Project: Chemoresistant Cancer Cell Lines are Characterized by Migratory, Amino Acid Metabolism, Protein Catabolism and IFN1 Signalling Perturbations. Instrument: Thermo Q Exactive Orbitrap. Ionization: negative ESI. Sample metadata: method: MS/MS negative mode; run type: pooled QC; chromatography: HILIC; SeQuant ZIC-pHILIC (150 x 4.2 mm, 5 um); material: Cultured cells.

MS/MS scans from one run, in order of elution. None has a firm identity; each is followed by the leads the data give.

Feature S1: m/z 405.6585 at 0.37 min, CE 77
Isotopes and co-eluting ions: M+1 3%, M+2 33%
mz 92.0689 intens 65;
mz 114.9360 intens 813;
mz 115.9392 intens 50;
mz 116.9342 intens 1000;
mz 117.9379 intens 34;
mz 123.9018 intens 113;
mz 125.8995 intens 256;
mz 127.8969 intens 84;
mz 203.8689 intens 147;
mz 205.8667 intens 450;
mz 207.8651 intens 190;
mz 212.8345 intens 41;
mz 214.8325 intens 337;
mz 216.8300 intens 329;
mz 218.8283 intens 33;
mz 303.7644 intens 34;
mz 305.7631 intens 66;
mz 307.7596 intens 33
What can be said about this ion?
Likely inorganic or metal-containing ion.

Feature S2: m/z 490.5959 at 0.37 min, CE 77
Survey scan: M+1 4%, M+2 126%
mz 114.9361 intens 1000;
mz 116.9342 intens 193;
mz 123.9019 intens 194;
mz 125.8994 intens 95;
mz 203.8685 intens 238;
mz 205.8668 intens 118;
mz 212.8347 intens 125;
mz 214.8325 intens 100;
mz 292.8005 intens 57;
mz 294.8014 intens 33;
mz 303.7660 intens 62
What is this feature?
Likely inorganic or metal-containing ion.

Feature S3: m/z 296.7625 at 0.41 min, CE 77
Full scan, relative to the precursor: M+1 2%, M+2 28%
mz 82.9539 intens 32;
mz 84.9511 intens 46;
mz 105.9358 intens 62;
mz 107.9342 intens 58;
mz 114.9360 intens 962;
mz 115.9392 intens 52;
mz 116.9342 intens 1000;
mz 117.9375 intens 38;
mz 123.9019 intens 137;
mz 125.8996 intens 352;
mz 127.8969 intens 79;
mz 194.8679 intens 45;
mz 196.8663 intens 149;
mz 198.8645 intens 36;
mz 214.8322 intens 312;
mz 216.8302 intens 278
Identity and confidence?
Likely inorganic or metal-containing ion.

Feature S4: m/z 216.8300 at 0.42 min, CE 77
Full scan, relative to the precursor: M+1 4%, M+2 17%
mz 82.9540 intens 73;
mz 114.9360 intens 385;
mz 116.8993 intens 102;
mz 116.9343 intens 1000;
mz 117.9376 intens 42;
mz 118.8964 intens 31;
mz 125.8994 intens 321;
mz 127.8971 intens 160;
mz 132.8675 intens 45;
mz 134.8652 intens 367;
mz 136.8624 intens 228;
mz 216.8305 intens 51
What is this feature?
Likely inorganic or metal-containing ion.

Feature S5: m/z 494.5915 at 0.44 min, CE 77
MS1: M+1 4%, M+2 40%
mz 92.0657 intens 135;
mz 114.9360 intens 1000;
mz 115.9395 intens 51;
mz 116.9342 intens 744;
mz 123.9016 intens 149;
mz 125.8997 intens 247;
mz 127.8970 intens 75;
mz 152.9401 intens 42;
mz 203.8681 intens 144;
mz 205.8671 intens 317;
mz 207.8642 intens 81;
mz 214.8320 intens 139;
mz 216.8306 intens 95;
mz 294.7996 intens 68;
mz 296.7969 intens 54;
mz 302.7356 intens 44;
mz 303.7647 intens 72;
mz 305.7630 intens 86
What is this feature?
Likely inorganic or metal-containing ion.

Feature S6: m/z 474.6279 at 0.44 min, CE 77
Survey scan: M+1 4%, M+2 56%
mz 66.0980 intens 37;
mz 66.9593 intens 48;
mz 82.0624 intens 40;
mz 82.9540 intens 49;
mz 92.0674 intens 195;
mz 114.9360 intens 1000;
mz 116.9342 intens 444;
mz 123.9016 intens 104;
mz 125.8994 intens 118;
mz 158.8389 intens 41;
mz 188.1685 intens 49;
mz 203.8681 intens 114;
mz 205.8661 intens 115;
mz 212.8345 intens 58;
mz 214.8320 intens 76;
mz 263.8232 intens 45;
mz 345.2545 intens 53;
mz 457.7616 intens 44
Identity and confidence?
Likely inorganic or metal-containing ion.

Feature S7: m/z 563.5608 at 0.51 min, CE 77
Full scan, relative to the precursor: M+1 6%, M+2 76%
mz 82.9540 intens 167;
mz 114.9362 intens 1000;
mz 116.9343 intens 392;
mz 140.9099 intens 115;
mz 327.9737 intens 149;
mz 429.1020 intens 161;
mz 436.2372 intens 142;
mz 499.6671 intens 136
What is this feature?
Likely inorganic or metal-containing ion.

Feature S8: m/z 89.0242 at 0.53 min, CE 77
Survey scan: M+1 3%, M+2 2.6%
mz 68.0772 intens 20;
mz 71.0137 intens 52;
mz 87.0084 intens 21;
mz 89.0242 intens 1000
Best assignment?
Tentatively Lactic acid, CC(O)C(=O)O (C3H6O3, [M-H]-).
Annotated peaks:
- m/z 71.0137 C3H3O2- loss of H2O
- m/z 89.0242 C3H5O3- precursor
Ranked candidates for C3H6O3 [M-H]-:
- Lactic acid, CC(O)C(=O)O, p=55%
- Dihydroxyacetone, O=C(CO)CO, p=13%
- something else, p=32%

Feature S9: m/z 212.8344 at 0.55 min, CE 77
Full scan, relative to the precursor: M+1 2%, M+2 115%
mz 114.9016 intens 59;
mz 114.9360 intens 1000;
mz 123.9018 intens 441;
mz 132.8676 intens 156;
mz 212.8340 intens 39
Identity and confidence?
Likely inorganic or metal-containing ion.

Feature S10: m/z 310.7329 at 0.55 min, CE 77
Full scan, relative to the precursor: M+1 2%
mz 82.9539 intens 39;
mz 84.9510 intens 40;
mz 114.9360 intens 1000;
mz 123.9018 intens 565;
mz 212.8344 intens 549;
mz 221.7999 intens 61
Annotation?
Likely inorganic or metal-containing ion.

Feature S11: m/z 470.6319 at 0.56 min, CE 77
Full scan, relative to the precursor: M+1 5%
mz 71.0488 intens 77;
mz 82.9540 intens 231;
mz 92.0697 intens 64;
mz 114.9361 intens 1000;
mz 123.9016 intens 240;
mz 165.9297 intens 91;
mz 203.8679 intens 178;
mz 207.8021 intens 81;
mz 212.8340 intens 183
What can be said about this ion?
Likely inorganic or metal-containing ion.

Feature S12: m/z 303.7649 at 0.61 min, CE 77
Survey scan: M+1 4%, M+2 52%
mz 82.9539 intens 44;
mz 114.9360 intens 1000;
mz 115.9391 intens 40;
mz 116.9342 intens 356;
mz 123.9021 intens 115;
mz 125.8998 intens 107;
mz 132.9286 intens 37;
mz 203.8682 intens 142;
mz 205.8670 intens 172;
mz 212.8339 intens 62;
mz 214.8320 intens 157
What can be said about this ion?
Likely inorganic or metal-containing ion.

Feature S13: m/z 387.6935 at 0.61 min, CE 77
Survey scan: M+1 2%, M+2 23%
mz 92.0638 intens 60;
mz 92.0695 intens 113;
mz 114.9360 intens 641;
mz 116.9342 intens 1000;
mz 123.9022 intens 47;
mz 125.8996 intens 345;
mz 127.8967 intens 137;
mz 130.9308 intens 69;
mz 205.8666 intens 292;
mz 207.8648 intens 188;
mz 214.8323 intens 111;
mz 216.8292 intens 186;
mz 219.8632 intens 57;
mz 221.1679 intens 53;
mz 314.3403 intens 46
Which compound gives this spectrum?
Likely inorganic or metal-containing ion.

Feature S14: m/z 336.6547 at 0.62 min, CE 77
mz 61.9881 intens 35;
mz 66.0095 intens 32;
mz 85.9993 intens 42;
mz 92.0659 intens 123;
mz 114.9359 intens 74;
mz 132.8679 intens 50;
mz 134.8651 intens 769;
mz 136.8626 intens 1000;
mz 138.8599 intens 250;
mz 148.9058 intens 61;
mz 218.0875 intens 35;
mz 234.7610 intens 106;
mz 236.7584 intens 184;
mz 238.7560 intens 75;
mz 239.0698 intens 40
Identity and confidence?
Likely inorganic or metal-containing ion.

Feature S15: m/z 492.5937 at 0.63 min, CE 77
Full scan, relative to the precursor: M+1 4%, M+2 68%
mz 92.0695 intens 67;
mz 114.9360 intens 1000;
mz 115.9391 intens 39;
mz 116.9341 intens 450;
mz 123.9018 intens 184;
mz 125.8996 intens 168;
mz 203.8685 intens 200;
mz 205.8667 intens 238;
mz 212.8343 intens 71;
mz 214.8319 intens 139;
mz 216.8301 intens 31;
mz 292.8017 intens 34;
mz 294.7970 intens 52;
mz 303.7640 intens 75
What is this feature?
Likely inorganic or metal-containing ion.
